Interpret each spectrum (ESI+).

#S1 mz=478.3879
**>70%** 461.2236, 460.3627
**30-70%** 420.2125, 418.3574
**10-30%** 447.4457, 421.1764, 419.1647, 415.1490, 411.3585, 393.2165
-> Best ion formula, uncertain: C29H52NO4+. This scan alone may not settle the call. Much of the strong signal is not assigned to this ion. Elutes at 1723 s.

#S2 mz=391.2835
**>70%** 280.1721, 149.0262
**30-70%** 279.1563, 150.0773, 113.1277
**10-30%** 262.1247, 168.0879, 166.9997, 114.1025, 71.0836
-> Likely formula C24H38O4 ([M+H]+, ion C24H39O4+). Much of the strong signal is not assigned to this ion. Elutes at 1633 s.

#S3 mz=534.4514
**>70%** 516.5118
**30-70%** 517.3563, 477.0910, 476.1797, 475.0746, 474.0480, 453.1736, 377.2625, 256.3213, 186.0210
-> Best ion formula, uncertain: C33H60NO4+. This scan alone may not settle the call. Much of the strong signal is not assigned to this ion. Elutes at 1842 s.

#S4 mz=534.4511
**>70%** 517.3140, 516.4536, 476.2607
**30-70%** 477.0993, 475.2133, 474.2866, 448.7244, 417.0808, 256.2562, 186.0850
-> Best ion formula, uncertain: C33H60NO4+. This scan alone may not settle the call. Much of the strong signal is not assigned to this ion. Elutes at 1756 s.

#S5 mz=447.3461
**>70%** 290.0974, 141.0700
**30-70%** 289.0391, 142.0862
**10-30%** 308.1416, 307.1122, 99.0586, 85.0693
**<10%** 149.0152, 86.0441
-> Best ion formula, uncertain: C28H47O4+. This scan alone may not settle the call. Much of the strong signal is not assigned to this ion. Elutes at 1804 s.

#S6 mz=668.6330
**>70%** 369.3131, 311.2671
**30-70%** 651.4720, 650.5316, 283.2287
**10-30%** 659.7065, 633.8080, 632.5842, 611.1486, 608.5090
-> Best ion formula, uncertain: C45H82NO2+. This scan alone may not settle the call. Elutes at 1740 s.

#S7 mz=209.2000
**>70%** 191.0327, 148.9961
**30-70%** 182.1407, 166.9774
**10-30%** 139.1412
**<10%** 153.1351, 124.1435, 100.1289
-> Best ion formula, uncertain: C13H25N2+. This scan alone may not settle the call. Much of the strong signal is not assigned to this ion. Elutes at 1663 s.

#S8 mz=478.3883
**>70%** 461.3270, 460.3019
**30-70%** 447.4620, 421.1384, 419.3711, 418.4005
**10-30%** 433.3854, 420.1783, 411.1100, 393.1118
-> Best ion formula, uncertain: C29H52NO4+. This scan alone may not settle the call. Much of the strong signal is not assigned to this ion. Elutes at 1796 s.

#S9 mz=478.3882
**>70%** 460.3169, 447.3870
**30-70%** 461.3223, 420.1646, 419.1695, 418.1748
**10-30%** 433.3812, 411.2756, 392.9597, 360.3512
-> Best ion formula, uncertain: C29H52NO4+. This scan alone may not settle the call. Much of the strong signal is not assigned to this ion. Elutes at 1894 s.

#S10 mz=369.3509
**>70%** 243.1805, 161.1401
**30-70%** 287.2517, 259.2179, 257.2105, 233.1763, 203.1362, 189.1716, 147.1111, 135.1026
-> Best ion formula, uncertain: C27H45+. This scan alone may not settle the call. Much of the strong signal is not assigned to this ion. Elutes at 1667 s.

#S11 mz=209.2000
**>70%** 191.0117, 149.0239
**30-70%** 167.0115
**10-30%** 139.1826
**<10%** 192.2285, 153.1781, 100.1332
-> Best ion formula, uncertain: C13H25N2+. This scan alone may not settle the call. Much of the strong signal is not assigned to this ion. Elutes at 1782 s.

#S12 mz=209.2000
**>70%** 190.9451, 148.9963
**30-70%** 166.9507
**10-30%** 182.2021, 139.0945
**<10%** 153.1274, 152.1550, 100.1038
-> Likely siloxane background ion. This scan alone may not settle the call. Confidence 0.93. Elutes at 1858 s.

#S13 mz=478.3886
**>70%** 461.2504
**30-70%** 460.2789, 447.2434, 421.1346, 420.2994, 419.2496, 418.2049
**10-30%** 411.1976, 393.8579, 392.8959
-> Best ion formula, uncertain: C29H52NO4+. This scan alone may not settle the call. Much of the strong signal is not assigned to this ion. Elutes at 1821 s.

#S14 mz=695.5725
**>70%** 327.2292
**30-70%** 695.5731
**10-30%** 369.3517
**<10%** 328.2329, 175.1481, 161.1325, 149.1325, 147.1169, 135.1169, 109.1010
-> Likely the lipid CE 20:4 (C47H76O2, [M+Na]+). Confidence 0.80. Elutes at 1683 s.
Peaks:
- 695.5731: C47H76NaO2+ precursor
- 327.2292: C20H32NaO2+
- 161.1325: C12H17+
- 147.1169: C11H15+

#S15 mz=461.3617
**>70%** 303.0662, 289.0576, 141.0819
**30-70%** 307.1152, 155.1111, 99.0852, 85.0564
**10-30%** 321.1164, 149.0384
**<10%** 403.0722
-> Best ion formula, uncertain: C29H49O4+. Another ion of the same compound would help confirm this. Much of the strong signal is not assigned to this ion. Elutes at 1720 s.

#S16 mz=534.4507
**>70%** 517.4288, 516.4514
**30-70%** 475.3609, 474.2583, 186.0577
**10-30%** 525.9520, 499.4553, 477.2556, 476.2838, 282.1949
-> Best ion formula, uncertain: C33H60NO4+. Elutes at 1625 s.

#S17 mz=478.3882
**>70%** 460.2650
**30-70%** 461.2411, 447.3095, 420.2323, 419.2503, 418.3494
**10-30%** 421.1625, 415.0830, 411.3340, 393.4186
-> Best ion formula, uncertain: C29H52NO4+. This scan alone may not settle the call. Much of the strong signal is not assigned to this ion. Elutes at 1774 s.

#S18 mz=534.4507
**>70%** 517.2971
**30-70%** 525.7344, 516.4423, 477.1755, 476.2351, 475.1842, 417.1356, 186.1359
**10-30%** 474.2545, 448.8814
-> Best ion formula, uncertain: C33H60NO4+. This scan alone may not settle the call. Much of the strong signal is not assigned to this ion. Elutes at 1811 s.

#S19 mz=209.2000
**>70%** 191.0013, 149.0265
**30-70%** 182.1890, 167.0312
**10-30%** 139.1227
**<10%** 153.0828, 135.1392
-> Ion formula C13H25N2+; adduct and structure open. This scan alone may not settle the call. Much of the strong signal is not assigned to this ion. Elutes at 1704 s.

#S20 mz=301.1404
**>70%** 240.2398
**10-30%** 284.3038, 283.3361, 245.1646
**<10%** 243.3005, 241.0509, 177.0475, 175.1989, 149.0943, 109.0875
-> Ion formula C16H22NaO4+; adduct and structure open. Another ion of the same compound would help confirm this. Elutes at 1699 s.

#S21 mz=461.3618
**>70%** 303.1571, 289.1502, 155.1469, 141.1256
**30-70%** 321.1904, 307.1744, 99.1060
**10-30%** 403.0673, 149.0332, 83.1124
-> Best ion formula, uncertain: C29H49O4+. Another ion of the same compound would help confirm this. Much of the strong signal is not assigned to this ion. Elutes at 1900 s.

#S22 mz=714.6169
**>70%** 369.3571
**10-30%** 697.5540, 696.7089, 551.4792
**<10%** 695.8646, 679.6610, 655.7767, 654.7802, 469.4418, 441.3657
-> Best ion formula, uncertain: C49H80NO2+. This scan alone may not settle the call. Elutes at 1671 s.

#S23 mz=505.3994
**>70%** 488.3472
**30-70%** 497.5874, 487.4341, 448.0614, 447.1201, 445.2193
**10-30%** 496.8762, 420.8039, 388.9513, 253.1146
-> Best ion formula, uncertain: C30H53N2O4+. This scan alone may not settle the call. Much of the strong signal is not assigned to this ion. Elutes at 1829 s.

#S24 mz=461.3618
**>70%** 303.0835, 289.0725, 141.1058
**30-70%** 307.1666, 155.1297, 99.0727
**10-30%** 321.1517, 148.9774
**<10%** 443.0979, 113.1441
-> Best ion formula, uncertain: C29H49O4+. Another ion of the same compound would help confirm this. Much of the strong signal is not assigned to this ion. Elutes at 1773 s.

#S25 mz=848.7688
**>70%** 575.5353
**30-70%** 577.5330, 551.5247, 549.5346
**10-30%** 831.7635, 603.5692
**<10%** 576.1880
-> Ion formula C53H102NO6+; adduct and structure open. This scan alone may not settle the call. Elutes at 1657 s.

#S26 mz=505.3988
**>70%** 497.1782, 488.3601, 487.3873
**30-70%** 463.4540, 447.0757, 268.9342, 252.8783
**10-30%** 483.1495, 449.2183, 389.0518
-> Best ion formula, uncertain: C30H53N2O4+. This scan alone may not settle the call. Elutes at 1669 s.

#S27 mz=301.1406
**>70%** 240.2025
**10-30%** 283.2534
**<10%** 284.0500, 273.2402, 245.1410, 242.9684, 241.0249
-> Ion formula C16H22NaO4+; adduct and structure open. Another ion of the same compound would help confirm this. Elutes at 1758 s.

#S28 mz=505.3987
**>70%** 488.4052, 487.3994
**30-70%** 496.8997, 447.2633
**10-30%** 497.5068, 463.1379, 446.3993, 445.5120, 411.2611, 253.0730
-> Best ion formula, uncertain: C30H53N2O4+. This scan alone may not settle the call. Much of the strong signal is not assigned to this ion. Elutes at 1702 s.

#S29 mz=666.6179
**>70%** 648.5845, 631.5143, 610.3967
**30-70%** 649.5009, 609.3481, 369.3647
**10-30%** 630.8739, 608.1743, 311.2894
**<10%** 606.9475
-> Ion formula C45H80NO2+; adduct and structure open. This scan alone may not settle the call. Much of the strong signal is not assigned to this ion. Elutes at 1710 s.

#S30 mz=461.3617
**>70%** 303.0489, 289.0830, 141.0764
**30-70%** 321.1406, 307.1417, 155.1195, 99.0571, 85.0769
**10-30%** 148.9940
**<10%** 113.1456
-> Low-mass fragments fit 155.1195 C8H15N2O+, 141.0764 C5H9N4O+, 85.0769 C4H9N2+. Elutes at 1674 s.

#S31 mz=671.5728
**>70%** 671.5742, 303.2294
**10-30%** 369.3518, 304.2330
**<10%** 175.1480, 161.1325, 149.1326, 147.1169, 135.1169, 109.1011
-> Tentatively the lipid CE 18:2 (C45H76O2, [M+Na]+). Confidence 0.58. Elutes at 1700 s.
Peaks:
- 671.5742: C45H76NaO2+ precursor
- 303.2294: C18H32NaO2+
- 161.1325: C12H17+
- 147.1169: C11H15+

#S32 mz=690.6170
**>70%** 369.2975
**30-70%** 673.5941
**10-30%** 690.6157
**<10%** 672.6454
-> Best ion formula, uncertain: C47H80NO2+. This scan alone may not settle the call. Much of the strong signal is not assigned to this ion. Elutes at 1682 s.

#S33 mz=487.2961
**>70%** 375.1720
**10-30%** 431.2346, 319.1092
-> Tentatively CC(C)(C)c1cc2c(c(C(C)(C)C)c1)OP(=O)(O)Oc1c(cc(C(C)(C)C)cc1C(C)(C)C)C2 (C29H43O4P, [M+H]+). Confidence 0.54. Elutes at 1629 s.
Candidates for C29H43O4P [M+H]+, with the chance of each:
- CC(C)(C)c1cc2c(c(C(C)(C)C)c1)OP(=O)(O)Oc1c(cc(C(C)(C)C)cc1C(C)(C)C)C2, p=54%
- CC(C)(C)c1ccc2c(C(C)(C)C)c1Cc1c(C(C)(C)C)ccc(c1C(C)(C)C)OP(=O)(O)O2, p=4%
- COP1(=O)Oc2c(cc(C(C)(C)C)cc2C(C)(C)C)-c2cc(C(C)(C)C)cc(C(C)(C)C)c2O1, p=4%
- CC(C)(C)c1cc2c(c(C(C)(C)C)c1)Cc1c(cc(C(C)(C)C)cc1C(C)(C)C)OP(=O)(O)O2, p=4%
- none of these, p=34%
Peaks:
- 431.2346: C25H36O4P+ loss of C4H8
- 375.1720: C21H28O4P+
- 319.1092: C17H20O4P+

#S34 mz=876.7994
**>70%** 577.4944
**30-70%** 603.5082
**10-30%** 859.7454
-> Best ion formula, uncertain: C55H106NO6+. Much of the strong signal is not assigned to this ion. Elutes at 1683 s.

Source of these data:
Mass spectrometer: LTQ Velos ETD
Run type: pooled QC
Method: LC-MS/MS lipidomics, positive mode
Data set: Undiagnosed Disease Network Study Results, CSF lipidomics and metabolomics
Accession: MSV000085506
